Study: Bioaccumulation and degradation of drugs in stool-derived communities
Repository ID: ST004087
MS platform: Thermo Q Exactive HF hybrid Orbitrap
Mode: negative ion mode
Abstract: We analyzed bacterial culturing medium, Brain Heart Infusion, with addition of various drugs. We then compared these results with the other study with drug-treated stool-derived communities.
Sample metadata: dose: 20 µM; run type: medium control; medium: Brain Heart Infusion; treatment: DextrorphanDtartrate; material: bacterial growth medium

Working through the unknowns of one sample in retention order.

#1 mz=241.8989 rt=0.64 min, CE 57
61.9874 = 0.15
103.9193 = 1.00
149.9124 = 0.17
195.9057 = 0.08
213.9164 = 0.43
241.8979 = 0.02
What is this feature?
Likely inorganic or metal-containing ion. Confidence 0.80.

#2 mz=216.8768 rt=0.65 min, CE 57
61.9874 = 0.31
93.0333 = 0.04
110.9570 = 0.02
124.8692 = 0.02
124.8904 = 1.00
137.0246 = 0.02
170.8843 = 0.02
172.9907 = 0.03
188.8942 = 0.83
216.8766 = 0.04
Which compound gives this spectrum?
Likely inorganic or metal-containing ion. Confidence 0.80.

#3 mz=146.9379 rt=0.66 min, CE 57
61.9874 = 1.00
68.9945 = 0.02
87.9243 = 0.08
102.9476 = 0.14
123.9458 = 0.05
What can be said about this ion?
Likely inorganic or metal-containing ion. A better scan would help confirm this. Confidence 0.78. The spectrum may be mixed.

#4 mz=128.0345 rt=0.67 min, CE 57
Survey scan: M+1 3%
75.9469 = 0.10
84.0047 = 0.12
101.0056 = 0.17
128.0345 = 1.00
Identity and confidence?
Tentative composition C5H6NO3-. A better scan would help confirm this.

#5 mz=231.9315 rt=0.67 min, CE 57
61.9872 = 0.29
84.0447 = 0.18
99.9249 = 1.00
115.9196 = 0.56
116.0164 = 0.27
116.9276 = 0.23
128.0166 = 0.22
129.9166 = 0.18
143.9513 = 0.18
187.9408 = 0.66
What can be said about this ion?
Likely inorganic or metal-containing ion. Confidence 0.80.

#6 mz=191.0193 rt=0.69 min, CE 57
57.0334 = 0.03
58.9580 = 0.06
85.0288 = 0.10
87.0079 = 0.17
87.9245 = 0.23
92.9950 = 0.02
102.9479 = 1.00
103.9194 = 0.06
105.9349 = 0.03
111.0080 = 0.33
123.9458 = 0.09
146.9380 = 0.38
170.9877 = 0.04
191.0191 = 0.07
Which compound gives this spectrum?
Composition C6H7O7-; not identified further. Much of the strong signal is not assigned to this ion. The spectrum may be mixed.

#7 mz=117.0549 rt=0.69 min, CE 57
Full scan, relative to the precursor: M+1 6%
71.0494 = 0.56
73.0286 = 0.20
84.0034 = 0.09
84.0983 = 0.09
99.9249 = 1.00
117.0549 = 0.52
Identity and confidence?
Composition C5H9O3-; not identified further.

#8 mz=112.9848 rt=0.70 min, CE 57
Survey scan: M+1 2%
68.9948 = 1.00 CF3- (CO2 lost)
97.9293 = 0.06
112.9850 = 0.03 C2F3O2- (precursor)
Best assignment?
[M-H]- of C2HF3O2, probably Trifluoroacetic acid, O=C(O)C(F)(F)F. Class: Carboxylic acids and derivatives. Confidence 0.82.
Chance of each structure for C2HF3O2 [M-H]-: Trifluoroacetic acid, O=C(O)C(F)(F)F, p=0.82; not listed, p=0.18

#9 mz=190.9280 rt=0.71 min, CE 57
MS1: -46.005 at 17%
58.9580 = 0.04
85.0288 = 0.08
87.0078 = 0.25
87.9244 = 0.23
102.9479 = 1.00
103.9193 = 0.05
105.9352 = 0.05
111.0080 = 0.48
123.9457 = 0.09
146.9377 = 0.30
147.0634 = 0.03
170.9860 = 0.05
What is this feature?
Likely inorganic or metal-containing ion. Confidence 0.80.

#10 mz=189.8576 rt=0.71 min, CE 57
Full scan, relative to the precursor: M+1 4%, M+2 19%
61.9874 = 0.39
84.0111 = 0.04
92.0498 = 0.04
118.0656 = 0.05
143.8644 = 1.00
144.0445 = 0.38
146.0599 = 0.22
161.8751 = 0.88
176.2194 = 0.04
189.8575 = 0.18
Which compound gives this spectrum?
Likely inorganic or metal-containing ion. A better scan would help confirm this. Confidence 0.78.

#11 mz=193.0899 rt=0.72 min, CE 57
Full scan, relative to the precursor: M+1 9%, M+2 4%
79.9565 = 1.00
80.9643 = 0.07 HO3S-
193.0900 = 0.86 C8H17O3S- (precursor)
Best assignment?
Ion C8H17O3S-, likely [M-H]- of C8H18O3S; structure open. Class: Organic sulfonic acids and derivatives. Confidence 0.87.
Chance of each structure for C8H18O3S [M-H]-: octane-1-sulfonic acid, CCCCCCCCS(=O)(=O)O, p=0.48; not listed, p=0.52

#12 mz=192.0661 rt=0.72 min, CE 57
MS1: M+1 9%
61.9872 = 0.13
69.0339 = 0.04 C4H5O-
74.0236 = 0.19 C2H4NO2-
91.0543 = 0.18 C7H7-
103.9493 = 0.05
145.8617 = 0.29
145.8730 = 0.05
147.0444 = 0.28 C9H7O2- (CH3NO lost)
163.8723 = 0.23
172.0249 = 0.05
192.0663 = 1.00 C10H10NO3- (precursor)
Which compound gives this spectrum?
Composition C10H10NO3-; not identified further. Class: Carboxylic acids and derivatives. Confidence 0.99.

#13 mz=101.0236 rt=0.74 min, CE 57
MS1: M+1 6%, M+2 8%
50.9843 = 0.37
55.0179 = 1.00 C3H3O- (CH2O2 lost)
83.0128 = 0.66 C4H3O2- (H2O lost)
Annotation?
Tentative composition C4H5O3-. Confidence 0.88.

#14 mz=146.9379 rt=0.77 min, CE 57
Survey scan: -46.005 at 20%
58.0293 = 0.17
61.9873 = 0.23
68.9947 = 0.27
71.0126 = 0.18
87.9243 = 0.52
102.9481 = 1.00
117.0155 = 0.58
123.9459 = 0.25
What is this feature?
Likely inorganic or metal-containing ion. Confidence 0.80.

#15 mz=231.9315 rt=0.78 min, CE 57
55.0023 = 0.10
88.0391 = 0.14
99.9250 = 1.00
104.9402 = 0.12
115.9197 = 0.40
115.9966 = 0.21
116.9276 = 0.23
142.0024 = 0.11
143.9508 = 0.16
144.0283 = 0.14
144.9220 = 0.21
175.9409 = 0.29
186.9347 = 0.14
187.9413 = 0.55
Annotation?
Likely inorganic or metal-containing ion. Confidence 0.80.

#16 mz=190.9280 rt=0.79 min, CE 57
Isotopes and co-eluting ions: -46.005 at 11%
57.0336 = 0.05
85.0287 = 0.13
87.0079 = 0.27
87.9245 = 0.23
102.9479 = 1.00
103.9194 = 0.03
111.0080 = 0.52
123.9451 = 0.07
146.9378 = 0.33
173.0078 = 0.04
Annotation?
Likely inorganic or metal-containing ion. Confidence 0.80.

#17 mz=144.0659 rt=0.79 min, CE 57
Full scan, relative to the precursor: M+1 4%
61.8939 = 0.16
88.0398 = 0.89 C3H6NO2- (C3H4O lost)
89.1023 = 0.16
100.0755 = 0.31 C5H10NO- (CO2 lost)
104.9370 = 0.16
144.0658 = 1.00 C6H10NO3- (precursor)
What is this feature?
Tentatively N-Propionylalanine, CCC(=O)NC(C)C(=O)O (C6H11NO3, [M-H]-). Class: Carboxylic acids and derivatives. Confidence 0.56.
Chance of each structure for C6H11NO3 [M-H]-: N-Propionylalanine, CCC(=O)NC(C)C(=O)O, p=0.56; not listed, p=0.44

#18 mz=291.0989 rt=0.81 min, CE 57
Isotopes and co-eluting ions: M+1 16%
79.9561 = 0.04
88.0395 = 0.29 C3H6NO2-
102.0548 = 0.03 C4H8NO2-
114.0552 = 0.06 C5H8NO2-
116.0499 = 0.12 C8H6N-
130.0653 = 0.08 C9H8N-
131.0370 = 0.17
132.0446 = 0.10 C8H6NO-
132.0811 = 0.08 C9H10N-
175.0874 = 0.07 C10H11N2O-
185.1077 = 0.07 C12H13N2-
203.1186 = 0.37 C12H15N2O- (C2O4 lost)
247.1088 = 0.48 C13H15N2O3- (CO2 lost)
291.0989 = 1.00 C14H15N2O5- (precursor)
What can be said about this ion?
Tentative composition C14H15N2O5-. Confidence 0.56.

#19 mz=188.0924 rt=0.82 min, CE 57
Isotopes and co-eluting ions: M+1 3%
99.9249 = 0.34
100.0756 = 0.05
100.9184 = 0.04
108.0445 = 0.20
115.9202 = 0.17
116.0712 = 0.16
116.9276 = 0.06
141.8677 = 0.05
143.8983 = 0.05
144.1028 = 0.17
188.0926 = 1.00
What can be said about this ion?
Ion C8H14NO4-, likely [M-H]- of C8H15NO4; structure open.

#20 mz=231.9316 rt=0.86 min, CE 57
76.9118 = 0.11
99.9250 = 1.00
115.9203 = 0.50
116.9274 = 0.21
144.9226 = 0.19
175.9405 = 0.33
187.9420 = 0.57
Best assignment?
Likely inorganic or metal-containing ion. Confidence 0.80.

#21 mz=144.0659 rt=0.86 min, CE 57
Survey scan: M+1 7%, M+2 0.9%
64.0675 = 0.08
88.0396 = 0.44 C3H6NO2- (C3H4O lost)
100.0759 = 0.30 C5H10NO- (CO2 lost)
116.0714 = 0.13 C5H10NO2- (CO lost)
144.0656 = 1.00 C6H10NO3- (precursor)
Annotation?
Ion C6H10NO3-, likely [M-H]- of C6H11NO3; structure open. Confidence 0.89.
Chance of each structure for C6H11NO3 [M-H]-: N-Propionylalanine, CCC(=O)NC(C)C(=O)O, p=0.14; 2-formamido-3-methylbutanoic acid, CC(C)C(NC=O)C(=O)O, p=0.05; not listed, p=0.81

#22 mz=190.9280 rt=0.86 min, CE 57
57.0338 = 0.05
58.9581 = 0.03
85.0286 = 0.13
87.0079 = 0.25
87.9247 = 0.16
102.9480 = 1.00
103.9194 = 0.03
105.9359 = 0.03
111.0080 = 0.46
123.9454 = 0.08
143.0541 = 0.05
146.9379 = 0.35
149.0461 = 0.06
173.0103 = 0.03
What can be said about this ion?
Likely inorganic or metal-containing ion. Confidence 0.80. The spectrum may be mixed.

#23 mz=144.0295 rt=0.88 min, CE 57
88.0394 = 1.00 C3H6NO2- (C2O2 lost)
100.0396 = 0.48 C4H6NO2- (CO2 lost)
100.0757 = 0.65
102.0549 = 0.61
Which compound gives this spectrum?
Tentative composition C5H6NO4-. Confidence 0.52. The spectrum may be mixed.

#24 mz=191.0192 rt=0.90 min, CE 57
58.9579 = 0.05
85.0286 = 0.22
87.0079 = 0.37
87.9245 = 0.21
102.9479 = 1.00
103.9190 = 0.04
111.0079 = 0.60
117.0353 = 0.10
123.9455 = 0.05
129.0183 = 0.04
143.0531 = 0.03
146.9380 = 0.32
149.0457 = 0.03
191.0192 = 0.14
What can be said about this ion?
Best structure, with high confidence: Citric acid, O=C(O)CC(O)(CC(=O)O)C(=O)O (C6H8O7, [M-H]-). Much of the strong signal is not assigned to this ion. The spectrum may be mixed.

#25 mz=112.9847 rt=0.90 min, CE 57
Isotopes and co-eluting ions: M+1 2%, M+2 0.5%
68.9949 = 1.00 CF3- (CO2 lost)
112.9850 = 0.04 C2F3O2- (precursor)
Best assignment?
[M-H]- of C2HF3O2, probably Trifluoroacetic acid, O=C(O)C(F)(F)F. Class: Carboxylic acids and derivatives. A better scan would help confirm this. Confidence 0.77.
Chance of each structure for C2HF3O2 [M-H]-: Trifluoroacetic acid, O=C(O)C(F)(F)F, p=0.77; not listed, p=0.23

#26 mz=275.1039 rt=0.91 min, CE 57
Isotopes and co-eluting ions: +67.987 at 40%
66.9754 = 0.07
124.0269 = 0.20
203.0818 = 0.10 C11H11N2O2- (C3H4O2 lost)
215.0819 = 0.18 C12H11N2O2- (C2H4O2 lost)
275.1040 = 1.00 C14H15N2O4- (precursor)
Which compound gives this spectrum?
Tentative composition C14H15N2O4-. A better scan would help confirm this. Confidence 0.76.

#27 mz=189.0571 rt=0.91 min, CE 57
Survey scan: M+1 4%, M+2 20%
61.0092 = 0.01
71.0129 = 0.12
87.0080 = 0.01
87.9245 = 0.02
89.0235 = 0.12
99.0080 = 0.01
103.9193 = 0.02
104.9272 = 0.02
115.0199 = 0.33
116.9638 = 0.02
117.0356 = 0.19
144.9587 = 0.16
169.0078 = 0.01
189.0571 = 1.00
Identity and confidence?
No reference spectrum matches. No confident formula.

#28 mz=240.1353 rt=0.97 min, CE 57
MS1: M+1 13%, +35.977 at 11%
58.0288 = 0.08 C2H4NO-
80.9627 = 0.10
83.0239 = 0.05 C3H3N2O-
112.0262 = 0.06
124.0267 = 0.25
140.0705 = 0.07 C7H10NO2-
153.1022 = 0.15 C8H13N2O- (C3H5NO2 lost)
155.0813 = 0.19 C7H11N2O2- (C4H7NO lost)
165.1991 = 0.05
169.0975 = 0.55 C8H13N2O2- (C3H5NO lost)
178.1961 = 0.05
180.8413 = 0.06
181.0978 = 0.54 C9H13N2O2- (C2H5NO lost)
240.1353 = 1.00 C11H18N3O3- (precursor)
Identity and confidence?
Tentatively CC(C)CC1NC(=O)C(CCC(N)=O)NC1=O or a related isomer (C11H19N3O3, [M-H]-). Class: Carboxylic acids and derivatives. Confidence 0.52.
Chance of each structure for C11H19N3O3 [M-H]-: CC(C)CC1NC(=O)C(CCC(N)=O)NC1=O, p=0.52; 3-(5-butan-2-yl-3,6-dioxopiperazin-2-yl)propanamide, CCC(C)C1NC(=O)C(CCC(N)=O)NC1=O (in silico), p=0.03; not listed, p=0.45

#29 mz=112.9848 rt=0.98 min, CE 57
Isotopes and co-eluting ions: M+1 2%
68.9948 = 1.00 CF3- (CO2 lost)
112.9848 = 0.05 C2F3O2- (precursor)
Best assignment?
Tentatively Trifluoroacetic acid, O=C(O)C(F)(F)F (C2HF3O2, [M-H]-). Class: Carboxylic acids and derivatives. Confidence 0.60.
Chance of each structure for C2HF3O2 [M-H]-: Trifluoroacetic acid, O=C(O)C(F)(F)F, p=0.60; not listed, p=0.40
